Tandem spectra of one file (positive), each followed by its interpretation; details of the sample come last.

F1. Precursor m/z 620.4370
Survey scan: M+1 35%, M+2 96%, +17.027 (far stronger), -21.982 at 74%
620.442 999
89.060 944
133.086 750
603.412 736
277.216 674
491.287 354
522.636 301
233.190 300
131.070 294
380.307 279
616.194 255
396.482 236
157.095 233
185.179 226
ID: By mass alone: 131.070 C6H11O3+, 89.060 C4H9O2+. No formula scored well. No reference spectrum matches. Observed at 14.3 min. Energy setting: 35.

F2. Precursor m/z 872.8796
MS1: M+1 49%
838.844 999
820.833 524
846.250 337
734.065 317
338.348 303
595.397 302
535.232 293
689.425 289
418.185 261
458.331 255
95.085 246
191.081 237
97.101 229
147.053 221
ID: By mass alone: 97.101 C7H13+, 95.085 C7H11+. No formula scored well. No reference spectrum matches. Observed at 14.3 min. Energy setting: 35.

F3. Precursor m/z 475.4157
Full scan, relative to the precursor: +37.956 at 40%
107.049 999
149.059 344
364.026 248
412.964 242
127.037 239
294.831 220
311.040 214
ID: [M+H]+ of C31H54O3; a weak lead is octadecyl 3-(3-tert-butyl-4-hydroxyphenyl)propanoate, CCCCCCCCCCCCCCCCCCOC(=O)CCc1ccc(O)c(C(C)(C)C)c1 or something close to it. This scan alone may not settle the call. Estimated probability 0.66. Observed at 14.4 min. Energy setting: 35.
Peak assignments: 107.049 C7H7O+; 149.059 C9H9O2+
Ranked candidates for C31H54O3 [M+H]+: octadecyl 3-(3-tert-butyl-4-hydroxyphenyl)propanoate, CCCCCCCCCCCCCCCCCCOC(=O)CCc1ccc(O)c(C(C)(C)C)c1 66%; tetradecyl 3-(3,5-ditert-butyl-4-hydroxyphenyl)propanoate, CCCCCCCCCCCCCCOC(=O)CCc1cc(C(C)(C)C)c(O)c(C(C)(C)C)c1 4%; something else 30%

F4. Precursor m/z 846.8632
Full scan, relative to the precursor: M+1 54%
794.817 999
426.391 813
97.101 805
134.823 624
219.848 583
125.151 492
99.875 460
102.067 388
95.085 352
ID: Best ion formula, uncertain: C56H112NO3+. Observed at 14.3 min. Energy setting: 35.

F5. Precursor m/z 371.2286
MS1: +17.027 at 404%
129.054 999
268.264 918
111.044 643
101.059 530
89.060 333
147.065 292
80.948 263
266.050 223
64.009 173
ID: By mass alone: 147.065 C6H11O4+, 129.054 C6H9O3+, 111.044 C6H7O2+, 101.059 C5H9O2+, 89.060 C4H9O2+. No formula scored well. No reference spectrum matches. Observed at 14.2 min. Energy setting: 35.

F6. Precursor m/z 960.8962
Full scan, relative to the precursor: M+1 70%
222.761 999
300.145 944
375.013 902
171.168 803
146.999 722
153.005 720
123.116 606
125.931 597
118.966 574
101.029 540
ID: Best ion formula, uncertain: C61H118NO6+. Much of the strong signal is not assigned to this ion. Observed at 14.2 min. Energy setting: 35.

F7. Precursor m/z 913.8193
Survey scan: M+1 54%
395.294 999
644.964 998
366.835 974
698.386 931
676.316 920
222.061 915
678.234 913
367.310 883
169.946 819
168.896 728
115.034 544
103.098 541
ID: Best ion formula, uncertain: C59H109O6+. This scan alone may not settle the call. Much of the strong signal is not assigned to this ion. Observed at 14.3 min. Energy setting: 35.

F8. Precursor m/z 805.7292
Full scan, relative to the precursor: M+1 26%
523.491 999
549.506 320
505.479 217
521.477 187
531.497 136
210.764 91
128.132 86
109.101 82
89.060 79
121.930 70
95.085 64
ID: By mass alone: 109.101 C8H13+, 95.085 C7H11+, 89.060 C4H9O2+. No formula scored well. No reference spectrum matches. Observed at 14.2 min. Energy setting: 35.

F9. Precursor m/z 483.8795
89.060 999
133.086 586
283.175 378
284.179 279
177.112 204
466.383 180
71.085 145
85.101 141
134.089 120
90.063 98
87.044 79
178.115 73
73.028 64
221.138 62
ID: By mass alone: 89.060 C4H9O2+, 87.044 C4H7O2+, 85.101 C6H13+, 73.028 C3H5O2+, 71.085 C5H11+. No formula scored well. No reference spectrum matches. The spectrum may be mixed. Observed at 14.3 min. Energy setting: 35.

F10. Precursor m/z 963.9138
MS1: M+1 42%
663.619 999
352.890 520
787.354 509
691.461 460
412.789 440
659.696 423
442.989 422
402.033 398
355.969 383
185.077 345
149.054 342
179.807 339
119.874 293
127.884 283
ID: Best ion formula, uncertain: C61H120NO6+. The selected precursor is its M+1 isotope peak. Observed at 14.3 min. Energy setting: 35.

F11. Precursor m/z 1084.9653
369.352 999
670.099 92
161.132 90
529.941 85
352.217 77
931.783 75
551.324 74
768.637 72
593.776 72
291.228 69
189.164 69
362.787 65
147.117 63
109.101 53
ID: By mass alone: 161.132 C12H17+, 147.117 C11H15+, 109.101 C8H13+. No formula scored well. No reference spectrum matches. Observed at 14.2 min. Energy setting: 35.

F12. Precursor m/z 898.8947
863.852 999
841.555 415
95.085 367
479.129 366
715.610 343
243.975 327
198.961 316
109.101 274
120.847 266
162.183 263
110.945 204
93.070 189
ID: Ion formula C60H116NO3+; adduct and structure open. This scan alone may not settle the call. Observed at 14.2 min. Energy setting: 35.

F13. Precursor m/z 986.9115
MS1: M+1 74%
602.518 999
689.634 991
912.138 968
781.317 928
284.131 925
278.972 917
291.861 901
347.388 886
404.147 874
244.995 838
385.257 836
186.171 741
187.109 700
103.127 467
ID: Best ion formula, uncertain: C63H120NO6+. Much of the strong signal is not assigned to this ion. Observed at 14.4 min. Energy setting: 35.

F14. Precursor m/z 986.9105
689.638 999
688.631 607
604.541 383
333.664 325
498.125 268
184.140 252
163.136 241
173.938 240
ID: Best ion formula, uncertain: C63H120NO6+. Observed at 14.2 min. Energy setting: 35.

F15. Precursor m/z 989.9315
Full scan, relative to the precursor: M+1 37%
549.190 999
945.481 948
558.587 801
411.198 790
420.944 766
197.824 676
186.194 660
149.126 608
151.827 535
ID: Best ion formula, uncertain: C63H122NO6+. The selected precursor is its M+1 isotope peak. Observed at 14.3 min. Energy setting: 35.

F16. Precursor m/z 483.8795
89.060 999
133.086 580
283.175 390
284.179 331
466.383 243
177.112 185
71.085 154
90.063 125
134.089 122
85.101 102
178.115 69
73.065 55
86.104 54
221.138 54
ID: By mass alone: 89.060 C4H9O2+, 85.101 C6H13+, 73.065 C4H9O+, 71.085 C5H11+. No formula scored well. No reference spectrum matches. The spectrum may be mixed. Observed at 14.2 min. Energy setting: 35.

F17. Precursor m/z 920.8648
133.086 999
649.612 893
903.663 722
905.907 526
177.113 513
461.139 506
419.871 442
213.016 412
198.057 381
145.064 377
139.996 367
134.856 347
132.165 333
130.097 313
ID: Best ion formula, uncertain: C58H114NO6+. The spectrum may be mixed. Observed at 14.2 min. Energy setting: 35.

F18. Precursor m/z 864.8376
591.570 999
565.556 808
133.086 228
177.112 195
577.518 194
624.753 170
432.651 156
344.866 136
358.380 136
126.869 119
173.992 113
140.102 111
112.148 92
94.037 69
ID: Best ion formula, uncertain: C55H110NO5+. The spectrum may be mixed. Observed at 14.2 min. Energy setting: 35.
Peak assignments: 565.556 C37H73O3+; 591.570 C39H75O3+

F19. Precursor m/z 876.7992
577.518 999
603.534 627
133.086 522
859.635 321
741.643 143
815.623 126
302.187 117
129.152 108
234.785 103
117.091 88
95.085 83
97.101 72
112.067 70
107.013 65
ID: Best ion formula, uncertain: C55H106NO6+. The spectrum may be mixed. Observed at 14.3 min. Energy setting: 35.
Peak assignments: 95.085 C7H11+; 97.101 C7H13+; 117.091 C6H13O2+; 302.187 C19H26O3+•; 577.518 C37H69O4+; 603.534 C39H71O4+

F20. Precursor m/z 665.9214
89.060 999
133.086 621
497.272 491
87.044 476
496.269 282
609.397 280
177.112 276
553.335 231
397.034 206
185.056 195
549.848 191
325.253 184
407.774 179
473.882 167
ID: By mass alone: 89.060 C4H9O2+, 87.044 C4H7O2+. No formula scored well. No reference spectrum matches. Observed at 14.3 min. Energy setting: 35.

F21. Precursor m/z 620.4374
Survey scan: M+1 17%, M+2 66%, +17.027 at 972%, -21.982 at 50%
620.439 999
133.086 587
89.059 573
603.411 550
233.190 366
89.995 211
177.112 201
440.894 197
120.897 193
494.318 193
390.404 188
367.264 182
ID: Best ion formula, uncertain: C32H62NO10+. Estimated probability 0.59. Observed at 14.3 min. Energy setting: 35.
Peak assignments: 89.059 C4H9O2+; 177.112 C8H17O4+; 233.190 C16H25O+; 603.411 C32H59O10+; 620.439 precursor
Ranked candidates for C32H58O10 [M+NH4]+: CCCCCCCCc1ccc(OCCOCCOCCOCCOCCOCCOCCOCCOCCO)cc1 14%; Igepal CA, CC(C)(C)CC(C)(C)c1ccc(OCCOCCOCCOCCOCCOCCOCCOCCOCCO)cc1 4%; something else 82%

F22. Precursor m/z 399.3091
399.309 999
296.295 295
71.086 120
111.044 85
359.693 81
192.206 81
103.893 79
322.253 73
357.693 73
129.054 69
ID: Best ion formula, uncertain: C21H44NaO5+. Another ion of the same compound would help confirm this. Observed at 14.2 min. Energy setting: 35.

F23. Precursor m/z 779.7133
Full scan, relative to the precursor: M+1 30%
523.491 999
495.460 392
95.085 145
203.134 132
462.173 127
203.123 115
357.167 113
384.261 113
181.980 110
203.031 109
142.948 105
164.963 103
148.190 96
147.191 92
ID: By mass alone: 95.085 C7H11+. No formula scored well. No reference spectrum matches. Observed at 14.3 min. Energy setting: 35.

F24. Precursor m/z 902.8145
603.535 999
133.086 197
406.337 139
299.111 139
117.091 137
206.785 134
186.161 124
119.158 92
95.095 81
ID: Best ion formula, uncertain: C57H108NO6+. The spectrum may be mixed. Observed at 14.3 min. Energy setting: 35.
Peak assignments: 117.091 C6H13O2+; 603.535 C39H71O4+

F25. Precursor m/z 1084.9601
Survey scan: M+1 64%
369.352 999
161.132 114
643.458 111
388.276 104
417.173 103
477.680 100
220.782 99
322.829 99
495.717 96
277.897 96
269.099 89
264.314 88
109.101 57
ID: By mass alone: 161.132 C12H17+, 109.101 C8H13+. No formula scored well. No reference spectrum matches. Observed at 14.3 min. Energy setting: 35.

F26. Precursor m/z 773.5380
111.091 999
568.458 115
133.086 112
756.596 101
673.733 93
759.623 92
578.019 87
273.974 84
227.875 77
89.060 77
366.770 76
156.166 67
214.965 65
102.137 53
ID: By mass alone: 111.091 C6H11N2+, 89.060 C4H9O2+. No formula scored well. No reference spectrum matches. The spectrum may be mixed. Observed at 14.4 min. Energy setting: 35.

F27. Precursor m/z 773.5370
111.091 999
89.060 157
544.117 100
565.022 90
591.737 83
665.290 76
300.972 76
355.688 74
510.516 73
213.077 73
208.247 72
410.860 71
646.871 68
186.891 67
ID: By mass alone: 111.091 C6H11N2+, 89.060 C4H9O2+. No formula scored well. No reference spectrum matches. The spectrum may be mixed. Observed at 14.3 min. Energy setting: 35.

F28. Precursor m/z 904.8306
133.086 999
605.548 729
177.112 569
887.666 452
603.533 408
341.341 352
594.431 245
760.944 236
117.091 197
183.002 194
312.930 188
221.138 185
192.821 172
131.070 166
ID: Best ion formula, uncertain: C57H110NO6+. The spectrum may be mixed. Observed at 14.3 min. Energy setting: 35.
Peak assignments: 117.091 C6H13O2+; 131.070 C6H11O3+; 341.341 C22H45O2+; 603.533 C39H71O4+; 605.548 C39H73O4+

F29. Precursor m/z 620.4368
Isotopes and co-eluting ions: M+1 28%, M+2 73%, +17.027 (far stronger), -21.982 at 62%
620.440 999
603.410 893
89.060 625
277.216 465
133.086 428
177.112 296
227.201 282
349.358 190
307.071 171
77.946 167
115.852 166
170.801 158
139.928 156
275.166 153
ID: Neutral losses: NH3 to 603.410. By mass alone: 89.060 C4H9O2+. No formula scored well. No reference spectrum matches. Observed at 14.2 min. Energy setting: 35.

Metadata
Species: Homo sapiens
Acquired on: Obitrap ID-X Tribrid
Material: tibial bone
Clinical group: deceased body donor
Time: 834 days post-mortem
Method: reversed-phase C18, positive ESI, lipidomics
Decomposition stage: Skeletonised
Dataset: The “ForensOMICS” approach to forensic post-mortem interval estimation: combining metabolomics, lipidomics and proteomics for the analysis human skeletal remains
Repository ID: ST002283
